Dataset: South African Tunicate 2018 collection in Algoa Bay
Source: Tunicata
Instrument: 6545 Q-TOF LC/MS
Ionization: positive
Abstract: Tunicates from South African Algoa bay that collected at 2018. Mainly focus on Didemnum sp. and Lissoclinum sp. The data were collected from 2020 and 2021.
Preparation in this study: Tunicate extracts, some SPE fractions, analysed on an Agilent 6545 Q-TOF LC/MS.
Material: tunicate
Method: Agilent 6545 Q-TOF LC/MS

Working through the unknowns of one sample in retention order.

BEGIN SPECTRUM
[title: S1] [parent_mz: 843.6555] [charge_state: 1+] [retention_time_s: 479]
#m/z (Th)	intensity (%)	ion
56.049	19	C3H6N+
57.032	22
69.071	13	C5H9+
74.058	19
83.023	19	C3H3N2O+
86.096	100	C5H12N+
95.087	13
120.965	19
129.048	19
131.083	17
145.098	20
146.981	56	C2H5NaO4P+
159.100	20
168.919	11
184.072	96
207.032	9
215.084	15
293.245	18	C17H34NaO2+
307.258	12	C15H35N2O4+
310.150	17
342.218	9
351.267	9
393.128	10
660.586	63
661.589	41
662.600	11
786.466	13
787.473	14
END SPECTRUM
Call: Tentative composition C45H93N2NaO8P+. This scan alone may not settle the call.

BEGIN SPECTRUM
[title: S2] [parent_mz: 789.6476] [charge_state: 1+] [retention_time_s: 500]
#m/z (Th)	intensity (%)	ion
184.073	100	C5H15NO4P+
185.076	8
789.647	17	C44H90N2O7P+ (precursor)
END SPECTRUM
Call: Tentative composition C44H90N2O7P+.

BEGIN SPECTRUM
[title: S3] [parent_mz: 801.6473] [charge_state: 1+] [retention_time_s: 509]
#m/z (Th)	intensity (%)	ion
184.073	100	C5H15NO4P+
185.078	7
801.645	20	C45H90N2O7P+ (precursor)
END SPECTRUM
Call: Tentative composition C45H90N2O7P+.

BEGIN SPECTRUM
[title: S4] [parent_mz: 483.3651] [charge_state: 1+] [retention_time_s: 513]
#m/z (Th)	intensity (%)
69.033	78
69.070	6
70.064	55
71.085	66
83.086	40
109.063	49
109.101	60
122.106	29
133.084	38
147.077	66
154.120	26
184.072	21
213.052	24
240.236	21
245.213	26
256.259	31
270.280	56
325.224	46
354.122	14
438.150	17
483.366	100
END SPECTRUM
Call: Fragments with one fitting formula: 109.101 C8H13+, 83.086 C6H11+, 71.085 C5H11+, 70.064 C4H8N+, 69.070 C5H9+. No confident formula. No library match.

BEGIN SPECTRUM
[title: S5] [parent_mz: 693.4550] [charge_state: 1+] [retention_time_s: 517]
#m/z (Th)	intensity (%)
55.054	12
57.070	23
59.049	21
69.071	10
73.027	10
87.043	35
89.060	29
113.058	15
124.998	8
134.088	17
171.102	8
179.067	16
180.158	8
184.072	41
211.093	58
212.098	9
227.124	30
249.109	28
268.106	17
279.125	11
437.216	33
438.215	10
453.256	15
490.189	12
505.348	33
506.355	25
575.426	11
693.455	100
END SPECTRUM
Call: Fragments with one fitting formula: 171.102 C9H15O3+, 89.060 C4H9O2+, 87.043 C4H7O2+, 69.071 C5H9+, 59.049 C3H7O+, 57.070 C4H9+, 55.054 C4H7+. No confident formula. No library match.

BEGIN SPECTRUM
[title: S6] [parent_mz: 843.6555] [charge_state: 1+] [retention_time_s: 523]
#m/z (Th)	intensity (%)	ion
57.032	7
71.085	17	C5H11+
79.054	8	C6H7+
85.100	16
86.096	27	C5H12N+
87.099	11
117.091	15	C6H13O2+
123.117	8	C9H15+
146.981	28
184.073	100
203.145	7
207.998	15	C3H8NNaO6P+
209.000	6
219.136	7
259.120	6
282.051	7
307.262	6
307.300	6	C21H39O+
309.265	6
313.121	6
641.591	5
660.590	63
661.593	59
784.581	43	C42H84NNaO8P+ loss of C3H9N
785.581	35	C41H83N2NaO8P+ loss of C4H10
787.554	9
829.501	5
843.651	9	C45H93N2NaO8P+ (precursor)
END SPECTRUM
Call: Tentative composition C45H93N2NaO8P+.

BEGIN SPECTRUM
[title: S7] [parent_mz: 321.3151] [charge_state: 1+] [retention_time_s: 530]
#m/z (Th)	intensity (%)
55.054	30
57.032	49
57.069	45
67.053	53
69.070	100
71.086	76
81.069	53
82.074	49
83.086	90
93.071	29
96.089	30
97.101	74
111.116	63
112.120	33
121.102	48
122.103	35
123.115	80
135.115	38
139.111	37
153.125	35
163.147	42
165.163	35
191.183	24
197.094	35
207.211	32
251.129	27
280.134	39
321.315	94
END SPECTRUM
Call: Fragments with one fitting formula: 165.163 C12H21+, 163.147 C12H19+, 111.116 C8H15+, 97.101 C7H13+, 83.086 C6H11+, 81.069 C6H9+, 71.086 C5H11+, 69.070 C5H9+, 57.069 C4H9+, 55.054 C4H7+. No confident formula. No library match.

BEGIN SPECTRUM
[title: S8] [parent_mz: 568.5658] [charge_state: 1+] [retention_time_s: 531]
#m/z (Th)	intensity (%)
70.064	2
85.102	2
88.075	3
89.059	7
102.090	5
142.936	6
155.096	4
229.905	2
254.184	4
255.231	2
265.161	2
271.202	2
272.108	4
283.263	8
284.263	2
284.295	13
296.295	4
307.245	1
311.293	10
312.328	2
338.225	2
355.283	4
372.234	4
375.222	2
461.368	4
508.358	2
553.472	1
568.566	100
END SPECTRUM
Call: Tentative composition C36H74NO3+.
